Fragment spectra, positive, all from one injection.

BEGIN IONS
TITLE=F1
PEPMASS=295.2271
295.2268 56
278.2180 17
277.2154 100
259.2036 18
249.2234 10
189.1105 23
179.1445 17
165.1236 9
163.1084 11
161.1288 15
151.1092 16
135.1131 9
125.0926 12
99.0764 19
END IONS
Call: Ion formula C18H31O3+; adduct and structure open. This scan alone may not settle the call. Retention time: 3.4 min.

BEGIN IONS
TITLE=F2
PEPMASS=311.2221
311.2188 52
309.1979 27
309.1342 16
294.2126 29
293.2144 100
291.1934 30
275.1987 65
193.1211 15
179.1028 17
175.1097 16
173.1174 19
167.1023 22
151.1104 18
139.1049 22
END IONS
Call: Best ion formula, uncertain: C18H31O4+. Retention time: 3.5 min.

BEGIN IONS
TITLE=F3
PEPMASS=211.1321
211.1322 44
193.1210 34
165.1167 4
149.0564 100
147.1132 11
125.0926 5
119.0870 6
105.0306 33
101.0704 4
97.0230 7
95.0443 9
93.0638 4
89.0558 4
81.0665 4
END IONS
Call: Ion formula C12H19O3+; adduct and structure open. This scan alone may not settle the call. Some main peaks are unassigned, so the spectrum may be mixed. Retention time: 3.5 min.

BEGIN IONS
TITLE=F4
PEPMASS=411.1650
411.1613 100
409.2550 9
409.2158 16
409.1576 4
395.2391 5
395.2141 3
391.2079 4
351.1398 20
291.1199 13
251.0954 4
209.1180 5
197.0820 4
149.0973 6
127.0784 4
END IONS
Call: Best ion formula, uncertain: C18H28NaO9+. This scan alone may not settle the call. Retention time: 3.3 min.

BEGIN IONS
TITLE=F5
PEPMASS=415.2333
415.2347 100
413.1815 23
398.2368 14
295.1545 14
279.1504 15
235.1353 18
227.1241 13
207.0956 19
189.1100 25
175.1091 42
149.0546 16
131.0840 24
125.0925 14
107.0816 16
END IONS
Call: Ion formula C21H35O8+; adduct and structure open. This scan alone may not settle the call. Some main peaks are unassigned, so the spectrum may be mixed. Retention time: 3.5 min.

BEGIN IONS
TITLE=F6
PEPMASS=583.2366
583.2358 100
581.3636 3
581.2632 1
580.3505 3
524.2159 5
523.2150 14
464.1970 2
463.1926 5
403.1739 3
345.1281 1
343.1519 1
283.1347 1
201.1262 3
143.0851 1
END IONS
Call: Best ion formula, uncertain: C26H40NaO13+. Retention time: 3.6 min.
Annotated peaks: 583.2358 C26H40NaO13+ (precursor) | 403.1739 C20H28NaO7+ | 345.1281 C17H22NaO6+ | 343.1519 C18H24NaO5+ | 283.1347 C11H23O8+ | 143.0851 C11H11+

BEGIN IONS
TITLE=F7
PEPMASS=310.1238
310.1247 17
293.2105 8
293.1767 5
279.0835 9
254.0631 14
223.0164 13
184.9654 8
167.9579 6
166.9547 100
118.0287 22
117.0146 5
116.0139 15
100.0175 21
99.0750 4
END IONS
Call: Likely formula C12H24NO4PS ([M+H]+, ion C12H25NO4PS+). Retention time: 3.6 min.
Annotated peaks: 310.1247 C12H25NO4PS+ (precursor) | 223.0164 C7H12O4PS+ (C5H13N lost) | 166.9547 C3H4O4PS+ | 118.0287 C7H4NO+

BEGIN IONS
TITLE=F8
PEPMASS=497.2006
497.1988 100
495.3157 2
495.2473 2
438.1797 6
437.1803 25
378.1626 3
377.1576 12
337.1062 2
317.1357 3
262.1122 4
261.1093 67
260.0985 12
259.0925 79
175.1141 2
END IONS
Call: Best ion formula, uncertain: C22H34NaO11+. This scan alone may not settle the call. Retention time: 3.5 min.
Annotated peaks: 497.1988 C22H34NaO11+ (precursor) | 259.0925 C13H16NaO4+

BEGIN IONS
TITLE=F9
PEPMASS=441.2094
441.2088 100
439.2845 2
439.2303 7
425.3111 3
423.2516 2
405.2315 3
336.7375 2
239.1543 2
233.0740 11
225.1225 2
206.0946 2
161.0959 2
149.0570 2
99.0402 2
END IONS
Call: Ion formula C20H34NaO9+; adduct and structure open. This scan alone may not settle the call. Retention time: 3.3 min.

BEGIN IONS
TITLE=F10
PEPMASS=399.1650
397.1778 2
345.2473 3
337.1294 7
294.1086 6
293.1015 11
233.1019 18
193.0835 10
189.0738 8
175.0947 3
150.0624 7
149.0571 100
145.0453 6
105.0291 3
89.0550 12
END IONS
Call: Ion formula C19H27O9+; adduct and structure open. This scan alone may not settle the call. Some main peaks are unassigned, so the spectrum may be mixed. Retention time: 3.3 min.

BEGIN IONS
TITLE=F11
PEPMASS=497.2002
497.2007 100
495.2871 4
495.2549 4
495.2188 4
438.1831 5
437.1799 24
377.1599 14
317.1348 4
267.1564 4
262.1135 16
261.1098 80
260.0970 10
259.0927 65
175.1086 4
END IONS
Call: Best ion formula, uncertain: C22H34NaO11+. This scan alone may not settle the call. Retention time: 3.5 min.
Annotated peaks: 497.2007 C22H34NaO11+ (precursor) | 377.1599 C20H25O7+ | 317.1348 C16H22NaO5+ | 175.1086 C10H16NaO+

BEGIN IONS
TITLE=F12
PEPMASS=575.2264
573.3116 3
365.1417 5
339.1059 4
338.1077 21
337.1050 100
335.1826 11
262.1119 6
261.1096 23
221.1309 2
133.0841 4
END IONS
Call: Best ion formula, uncertain: C31H36NaO9+. Retention time: 3.3 min.

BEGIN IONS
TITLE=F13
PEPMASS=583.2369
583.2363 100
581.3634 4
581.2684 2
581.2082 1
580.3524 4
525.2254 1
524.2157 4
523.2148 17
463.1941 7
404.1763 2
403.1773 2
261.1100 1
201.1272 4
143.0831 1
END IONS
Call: Best ion formula, uncertain: C26H40NaO13+. This scan alone may not settle the call. Retention time: 3.6 min.
Annotated peaks: 583.2363 C26H40NaO13+ (precursor) | 403.1773 C15H31O12+ | 201.1272 C14H17O+

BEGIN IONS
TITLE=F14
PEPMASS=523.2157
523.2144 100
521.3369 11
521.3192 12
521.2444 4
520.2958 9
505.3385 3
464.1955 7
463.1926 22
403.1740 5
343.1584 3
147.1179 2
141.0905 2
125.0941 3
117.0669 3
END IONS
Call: Best ion formula, uncertain: C24H36NaO11+. This scan alone may not settle the call. Retention time: 3.6 min.

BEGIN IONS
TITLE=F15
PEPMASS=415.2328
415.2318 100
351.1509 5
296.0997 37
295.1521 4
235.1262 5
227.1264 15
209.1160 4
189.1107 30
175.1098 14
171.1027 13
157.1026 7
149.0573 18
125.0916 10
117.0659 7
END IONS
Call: Ion formula C21H35O8+; adduct and structure open. This scan alone may not settle the call. Retention time: 3.4 min.

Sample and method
MS platform: maXis
Sample: run type: blank
Study: DrugMetabolism
